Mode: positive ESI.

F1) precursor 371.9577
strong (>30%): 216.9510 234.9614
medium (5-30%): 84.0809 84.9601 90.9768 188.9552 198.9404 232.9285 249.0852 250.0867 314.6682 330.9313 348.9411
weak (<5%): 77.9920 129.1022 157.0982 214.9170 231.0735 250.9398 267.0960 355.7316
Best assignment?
Reads as inorganic or metal-containing ion. (p = 0.80). Eluted at 0.6 min.

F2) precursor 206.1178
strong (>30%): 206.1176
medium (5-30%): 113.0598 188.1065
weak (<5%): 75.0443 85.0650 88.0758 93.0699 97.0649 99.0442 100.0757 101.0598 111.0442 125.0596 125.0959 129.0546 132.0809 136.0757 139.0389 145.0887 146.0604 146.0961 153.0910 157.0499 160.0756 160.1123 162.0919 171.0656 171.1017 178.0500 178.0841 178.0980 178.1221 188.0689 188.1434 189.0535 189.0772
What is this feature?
C12H16NO2+; most likely C12H15NO2 as [M+H]+. No structure assigned. (p = 0.82). Eluted at 2.1 min.
Assigned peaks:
- 206.1176: precursor
- 188.1065: C12H14NO+
- 178.1221: C11H16NO+
- 162.0919: C10H12NO+
- 160.1123: C11H14N+
- 160.0756: C10H10NO+
- 153.0910: C9H13O2+
- 146.0961: C10H12N+
- 146.0604: C9H8NO+
- 145.0887: C10H11N+•
- 136.0757: C8H10NO+
- 132.0809: C9H10N+
- 125.0959: C8H13O+
- 125.0596: C7H9O2+
- 113.0598: C6H9O2+
- 111.0442: C6H7O2+
- 101.0598: C5H9O2+
- 100.0757: C5H10NO+
- 99.0442: C5H7O2+
- 97.0649: C6H9O+
- 93.0699: C7H9+
- 88.0758: C4H10NO+
- 85.0650: C5H9O+
- 75.0443: C3H7O2+

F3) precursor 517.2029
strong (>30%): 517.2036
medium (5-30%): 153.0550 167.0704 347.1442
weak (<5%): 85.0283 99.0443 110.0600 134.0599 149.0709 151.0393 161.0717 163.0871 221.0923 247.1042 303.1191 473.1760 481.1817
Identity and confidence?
Neutral losses: 2 H2O to 481.1817. Tentative formulas, best first: C22H33N2O12+, score 0.79. Under C22H33N2O12+: main product ions: 481.1817 C22H29N2O10+, 473.1760 C20H29N2O11+, 347.1442 C14H23N2O8+, 303.1191 C12H19N2O7+, 221.0923 C11H13N2O3+, 167.0704 C9H11O3+, 163.0871 C9H11N2O+, 161.0717 C9H9N2O+, 153.0550 C8H9O3+, 151.0393 C8H7O3+, 149.0709 C8H9N2O+, 134.0599 C8H8NO+, 110.0600 C6H8NO+, 99.0443 C5H7O2+, 85.0283 C4H5O2+. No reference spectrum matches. Eluted at 1.2 min.

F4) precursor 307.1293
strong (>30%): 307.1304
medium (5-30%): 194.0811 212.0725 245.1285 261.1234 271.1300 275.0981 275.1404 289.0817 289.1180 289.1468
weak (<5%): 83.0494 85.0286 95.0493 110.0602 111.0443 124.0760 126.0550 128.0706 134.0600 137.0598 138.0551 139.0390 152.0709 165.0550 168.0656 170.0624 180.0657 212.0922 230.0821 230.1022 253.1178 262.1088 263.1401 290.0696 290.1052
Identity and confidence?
C15H19N2O5+; most likely C15H18N2O5 as [M+H]+. No structure assigned. (p = 0.72). Eluted at 0.8 min.
Assigned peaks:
- 307.1304: precursor
- 289.1180: C15H17N2O4+
- 263.1401: C14H19N2O3+
- 261.1234: C14H17N2O3+
- 253.1178: C12H17N2O4+
- 245.1285: C14H17N2O2+
- 230.1022: C10H16NO5+
- 230.0821: C13H12NO3+
- 212.0922: C10H14NO4+
- 194.0811: C10H12NO3+
- 180.0657: C9H10NO3+
- 168.0656: C8H10NO3+
- 165.0550: C9H9O3+
- 152.0709: C8H10NO2+
- 139.0390: C7H7O3+
- 138.0551: C7H8NO2+
- 137.0598: C8H9O2+
- 134.0600: C8H8NO+
- 128.0706: C6H10NO2+
- 126.0550: C6H8NO2+
- 124.0760: C7H10NO+
- 111.0443: C6H7O2+
- 110.0602: C6H8NO+
- 95.0493: C6H7O+
- 85.0286: C4H5O2+
- 83.0494: C5H7O+

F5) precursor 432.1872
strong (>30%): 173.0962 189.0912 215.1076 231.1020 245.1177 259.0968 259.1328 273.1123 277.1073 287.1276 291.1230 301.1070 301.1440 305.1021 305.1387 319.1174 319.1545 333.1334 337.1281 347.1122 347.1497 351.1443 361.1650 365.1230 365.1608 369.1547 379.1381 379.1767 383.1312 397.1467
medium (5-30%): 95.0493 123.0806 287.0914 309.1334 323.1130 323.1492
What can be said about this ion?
C19H30NO10+; most likely C19H26O10 as [M+NH4]+. No structure assigned. (p = 0.92). Eluted at 5.5 min.
Assigned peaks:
- 379.1381: C19H23O8+
- 369.1547: C18H25O8+
- 365.1230: C18H21O8+
- 351.1443: C18H23O7+
- 347.1122: C18H19O7+
- 337.1281: C17H21O7+
- 333.1334: C18H21O6+
- 323.1492: C17H23O6+
- 323.1130: C16H19O7+
- 319.1545: C18H23O5+
- 319.1174: C17H19O6+
- 309.1334: C16H21O6+
- 305.1387: C17H21O5+
- 305.1021: C16H17O6+
- 301.1440: C18H21O4+
- 301.1070: C17H17O5+
- 291.1230: C16H19O5+
- 287.1276: C17H19O4+
- 287.0914: C16H15O5+
- 273.1123: C16H17O4+
- 259.1328: C16H19O3+
- 231.1020: C14H15O3+
- 215.1076: C14H15O2+
- 189.0912: C12H13O2+
- 173.0962: C12H13O+
- 123.0806: C8H11O+
- 95.0493: C6H7O+

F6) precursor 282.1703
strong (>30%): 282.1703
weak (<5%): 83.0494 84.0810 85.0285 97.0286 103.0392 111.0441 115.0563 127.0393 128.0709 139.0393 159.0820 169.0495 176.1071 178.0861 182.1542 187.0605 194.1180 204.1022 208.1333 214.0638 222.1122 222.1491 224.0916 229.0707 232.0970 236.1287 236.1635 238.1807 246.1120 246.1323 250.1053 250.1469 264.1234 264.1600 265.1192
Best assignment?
The ion is C15H24NO4+. (p = 0.98). Eluted at 0.7 min.
Assigned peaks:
- 282.1703: precursor
- 264.1600: C15H22NO3+
- 238.1807: C14H24NO2+
- 236.1287: C13H18NO3+
- 224.0916: C11H14NO4+
- 222.1491: C13H20NO2+
- 222.1122: C12H16NO3+
- 208.1333: C12H18NO2+
- 204.1022: C12H14NO2+
- 194.1180: C11H16NO2+
- 182.1542: C11H20NO+
- 178.0861: C10H12NO2+
- 176.1071: C11H14NO+
- 169.0495: C8H9O4+
- 139.0393: C7H7O3+
- 128.0709: C6H10NO2+
- 127.0393: C6H7O3+
- 111.0441: C6H7O2+
- 103.0392: C4H7O3+
- 97.0286: C5H5O2+
- 85.0285: C4H5O2+
- 84.0810: C5H10N+
- 83.0494: C5H7O+

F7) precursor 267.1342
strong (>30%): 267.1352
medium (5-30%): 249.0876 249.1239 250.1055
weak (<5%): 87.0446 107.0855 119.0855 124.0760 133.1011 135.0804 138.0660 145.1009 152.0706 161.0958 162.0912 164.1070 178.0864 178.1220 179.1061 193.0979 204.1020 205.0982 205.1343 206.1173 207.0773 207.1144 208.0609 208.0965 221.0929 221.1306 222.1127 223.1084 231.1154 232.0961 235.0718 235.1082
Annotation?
C13H19N2O4+; most likely C13H18N2O4 as [M+H]+. No structure assigned. (p = 0.72). Eluted at 1.5 min.
Assigned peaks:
- 267.1352: precursor
- 249.1239: C13H17N2O3+
- 235.1082: C12H15N2O3+
- 232.0961: C13H14NO3+
- 223.1084: C11H15N2O3+
- 222.1127: C12H16NO3+
- 221.0929: C11H13N2O3+
- 208.0965: C11H14NO3+
- 208.0609: C10H10NO4+
- 207.0773: C10H11N2O3+
- 206.1173: C12H16NO2+
- 205.1343: C12H17N2O+
- 205.0982: C11H13N2O2+
- 204.1020: C12H14NO2+
- 193.0979: C10H13N2O2+
- 179.1061: C11H15O2+
- 178.1220: C11H16NO+
- 178.0864: C10H12NO2+
- 164.1070: C10H14NO+
- 162.0912: C10H12NO+
- 161.0958: C11H13O+
- 152.0706: C8H10NO2+
- 145.1009: C11H13+
- 135.0804: C9H11O+
- 133.1011: C10H13+
- 124.0760: C7H10NO+
- 119.0855: C9H11+
- 107.0855: C8H11+
- 87.0446: C4H7O2+

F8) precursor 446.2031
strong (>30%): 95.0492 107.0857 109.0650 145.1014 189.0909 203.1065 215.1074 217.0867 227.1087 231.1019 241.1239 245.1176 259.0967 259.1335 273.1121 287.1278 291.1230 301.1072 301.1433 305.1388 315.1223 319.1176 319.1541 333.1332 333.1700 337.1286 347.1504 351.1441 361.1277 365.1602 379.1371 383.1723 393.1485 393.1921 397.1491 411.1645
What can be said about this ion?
C20H32NO10+; most likely C20H28O10 as [M+NH4]+. No structure assigned. (p = 0.88). Eluted at 6.3 min.
Assigned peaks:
- 411.1645: C20H27O9+
- 397.1491: C19H25O9+
- 365.1602: C19H25O7+
- 361.1277: C19H21O7+
- 351.1441: C18H23O7+
- 337.1286: C17H21O7+
- 333.1700: C19H25O5+
- 333.1332: C18H21O6+
- 319.1541: C18H23O5+
- 319.1176: C17H19O6+
- 315.1223: C18H19O5+
- 305.1388: C17H21O5+
- 301.1433: C18H21O4+
- 301.1072: C17H17O5+
- 287.1278: C17H19O4+
- 245.1176: C15H17O3+
- 231.1019: C14H15O3+
- 217.0867: C13H13O3+
- 215.1074: C14H15O2+
- 203.1065: C13H15O2+
- 189.0909: C12H13O2+
- 145.1014: C11H13+
- 109.0650: C7H9O+
- 107.0857: C8H11+
- 95.0492: C6H7O+

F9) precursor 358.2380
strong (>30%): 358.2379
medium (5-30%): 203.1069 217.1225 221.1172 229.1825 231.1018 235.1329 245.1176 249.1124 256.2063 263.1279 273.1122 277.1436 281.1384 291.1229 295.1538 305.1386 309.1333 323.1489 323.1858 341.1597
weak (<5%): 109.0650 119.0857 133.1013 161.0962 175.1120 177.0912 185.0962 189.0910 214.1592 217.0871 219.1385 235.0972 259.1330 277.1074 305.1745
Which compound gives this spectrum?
Small ions: 133.1013 C10H13+, 119.0857 C9H11+, 109.0650 C7H9O+. No confident formula. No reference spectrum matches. Eluted at 6.5 min.

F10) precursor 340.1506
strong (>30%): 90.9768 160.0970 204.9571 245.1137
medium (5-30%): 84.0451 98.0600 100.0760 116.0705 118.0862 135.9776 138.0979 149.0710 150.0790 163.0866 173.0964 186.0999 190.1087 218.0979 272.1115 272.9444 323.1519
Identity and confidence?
Tentative composition C15H22N3O6+. This ion alone may not settle the call. (p = 0.68). Eluted at 0.6 min.
Assigned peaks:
- 245.1137: C10H17N2O5+
- 173.0964: C12H13O+
- 163.0866: C9H11N2O+
- 160.0970: C7H14NO3+
- 149.0710: C8H9N2O+
- 118.0862: C5H12NO2+
- 116.0705: C5H10NO2+
- 100.0760: C5H10NO+
- 98.0600: C5H8NO+
- 84.0451: C4H6NO+

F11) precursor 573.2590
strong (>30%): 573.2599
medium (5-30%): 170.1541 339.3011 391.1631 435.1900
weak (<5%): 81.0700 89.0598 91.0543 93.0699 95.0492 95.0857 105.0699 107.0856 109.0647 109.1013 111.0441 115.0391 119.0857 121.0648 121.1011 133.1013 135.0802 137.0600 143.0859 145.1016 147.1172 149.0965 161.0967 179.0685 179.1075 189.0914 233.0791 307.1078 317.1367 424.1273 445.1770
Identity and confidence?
Small ions: 170.1541 C10H20NO+, 149.0965 C10H13O+, 147.1172 C11H15+, 145.1016 C11H13+, 143.0859 C11H11+, 137.0600 C8H9O2+, 135.0802 C9H11O+, 133.1013 C10H13+, 121.1011 C9H13+, 121.0648 C8H9O+, 119.0857 C9H11+, 115.0391 C5H7O3+, 111.0441 C6H7O2+, 109.1013 C8H13+, 109.0647 C7H9O+, 107.0856 C8H11+, 105.0699 C8H9+, 95.0857 C7H11+, 95.0492 C6H7O+, 93.0699 C7H9+, 91.0543 C7H7+, 89.0598 C4H9O2+, 81.0700 C6H9+. Tentative formulas, best first: C25H41N4O9S+, score 0.34. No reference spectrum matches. Eluted at 8.7 min.

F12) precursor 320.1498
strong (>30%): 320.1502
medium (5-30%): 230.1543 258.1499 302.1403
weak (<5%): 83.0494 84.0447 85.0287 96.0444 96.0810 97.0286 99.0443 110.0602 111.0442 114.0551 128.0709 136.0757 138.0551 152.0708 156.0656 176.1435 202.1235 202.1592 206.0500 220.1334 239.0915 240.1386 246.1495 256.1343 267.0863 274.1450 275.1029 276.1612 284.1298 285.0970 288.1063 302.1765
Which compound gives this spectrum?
Tentative composition C17H22NO5+. This spectrum alone may not be enough to confirm it. (p = 0.64). Eluted at 0.7 min.
Assigned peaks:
- 320.1502: precursor
- 274.1450: C16H20NO3+
- 258.1499: C16H20NO2+
- 256.1343: C16H18NO2+
- 246.1495: C15H20NO2+
- 240.1386: C16H18NO+
- 239.0915: C12H15O5+
- 230.1543: C15H20NO+
- 220.1334: C13H18NO2+
- 202.1592: C14H20N+
- 202.1235: C13H16NO+
- 176.1435: C12H18N+
- 156.0656: C7H10NO3+
- 152.0708: C8H10NO2+
- 138.0551: C7H8NO2+
- 136.0757: C8H10NO+
- 128.0709: C6H10NO2+
- 114.0551: C5H8NO2+
- 111.0442: C6H7O2+
- 110.0602: C6H8NO+
- 99.0443: C5H7O2+
- 97.0286: C5H5O2+
- 96.0810: C6H10N+
- 96.0444: C5H6NO+
- 85.0287: C4H5O2+
- 84.0447: C4H6NO+
- 83.0494: C5H7O+

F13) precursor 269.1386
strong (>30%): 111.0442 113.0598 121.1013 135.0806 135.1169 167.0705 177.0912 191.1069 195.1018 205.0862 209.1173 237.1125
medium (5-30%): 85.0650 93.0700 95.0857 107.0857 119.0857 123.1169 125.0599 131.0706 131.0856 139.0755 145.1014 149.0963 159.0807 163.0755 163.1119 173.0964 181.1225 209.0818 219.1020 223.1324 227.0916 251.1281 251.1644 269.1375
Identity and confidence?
The ion is C14H21O5+. This scan alone may not settle the call. (p = 0.98). Eluted at 6.3 min.
Assigned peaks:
- 269.1375: precursor
- 251.1281: C14H19O4+
- 237.1125: C13H17O4+
- 227.0916: C11H15O5+
- 223.1324: C13H19O3+
- 219.1020: C13H15O3+
- 209.1173: C12H17O3+
- 209.0818: C11H13O4+
- 205.0862: C12H13O3+
- 195.1018: C11H15O3+
- 191.1069: C12H15O2+
- 181.1225: C11H17O2+
- 177.0912: C11H13O2+
- 173.0964: C12H13O+
- 167.0705: C9H11O3+
- 163.1119: C11H15O+
- 163.0755: C10H11O2+
- 159.0807: C11H11O+
- 149.0963: C10H13O+
- 145.1014: C11H13+
- 139.0755: C8H11O2+
- 135.1169: C10H15+
- 135.0806: C9H11O+
- 131.0856: C10H11+
- 131.0706: C6H11O3+
- 125.0599: C7H9O2+
- 123.1169: C9H15+
- 121.1013: C9H13+
- 119.0857: C9H11+
- 113.0598: C6H9O2+
- 111.0442: C6H7O2+
- 107.0857: C8H11+
- 95.0857: C7H11+
- 93.0700: C7H9+
- 85.0650: C5H9O+

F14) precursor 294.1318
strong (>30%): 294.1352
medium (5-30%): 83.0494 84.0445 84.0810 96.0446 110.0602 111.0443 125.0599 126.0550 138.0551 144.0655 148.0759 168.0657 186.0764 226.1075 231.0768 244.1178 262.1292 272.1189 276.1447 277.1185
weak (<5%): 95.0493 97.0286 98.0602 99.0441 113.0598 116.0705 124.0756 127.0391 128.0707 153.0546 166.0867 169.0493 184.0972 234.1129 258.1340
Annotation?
Small ions: 168.0657 C8H10NO3+, 166.0867 C9H12NO2+, 153.0546 C8H9O3+, 144.0655 C6H10NO3+, 138.0551 C7H8NO2+, 128.0707 C6H10NO2+, 127.0391 C6H7O3+, 126.0550 C6H8NO2+, 125.0599 C7H9O2+, 124.0756 C7H10NO+, 116.0705 C5H10NO2+, 113.0598 C6H9O2+, 111.0443 C6H7O2+, 110.0602 C6H8NO+, 99.0441 C5H7O2+, 98.0602 C5H8NO+, 97.0286 C5H5O2+, 96.0446 C5H6NO+, 95.0493 C6H7O+, 84.0810 C5H10N+, 84.0445 C4H6NO+, 83.0494 C5H7O+. No confident formula. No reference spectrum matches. Eluted at 0.9 min.

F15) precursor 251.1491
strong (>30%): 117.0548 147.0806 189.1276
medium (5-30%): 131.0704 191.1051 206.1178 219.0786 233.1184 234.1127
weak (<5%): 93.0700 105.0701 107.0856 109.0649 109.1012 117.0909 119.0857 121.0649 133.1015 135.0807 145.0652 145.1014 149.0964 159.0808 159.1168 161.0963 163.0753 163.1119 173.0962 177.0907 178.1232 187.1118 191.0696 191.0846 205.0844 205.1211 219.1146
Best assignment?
C11H23O6+; most likely C11H22O6 as [M+H]+. No structure assigned. (p = 0.95). Eluted at 4.3 min.
Assigned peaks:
- 161.0963: C11H13O+
- 147.0806: C10H11O+
- 131.0704: C6H11O3+
- 121.0649: C8H9O+
- 117.0548: C5H9O3+
- 109.1012: C8H13+

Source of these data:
Source given for the study: Ocean Environmental Samples
Acquired on: Q Exactive
Method: Q Exactive
Title: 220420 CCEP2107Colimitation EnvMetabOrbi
